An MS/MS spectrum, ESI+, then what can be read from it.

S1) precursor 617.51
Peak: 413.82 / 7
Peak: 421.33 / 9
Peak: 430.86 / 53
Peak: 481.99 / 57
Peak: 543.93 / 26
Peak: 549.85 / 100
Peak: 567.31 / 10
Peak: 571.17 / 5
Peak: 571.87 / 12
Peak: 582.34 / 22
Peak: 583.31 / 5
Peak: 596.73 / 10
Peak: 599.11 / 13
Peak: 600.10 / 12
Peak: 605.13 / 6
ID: Reads as inorganic or metal-containing ion. Confidence 0.65. tR 5061 s.

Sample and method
Instrument: LTQ Orbitrap Velos
Study design: Lipid Data Analyzer software is evaluated for annotating lipid species and regio-isomers from LC-MS/MS data using HCD fragmentation on an Orbitrap Velos. Data include mouse liver lipid extracts and regio-isomeric diacylglycerol standards.
Run details: method: 95 min gradient; run type: standard; material: standard mix of diacylglycerol regioisomers
Dataset: MetaboLights MTBLS462 - GNPS Lipid Data Analyzer: Novel lipid species and identification of regio-isomeric lipid species (HCD characterization and regioisomer detection)
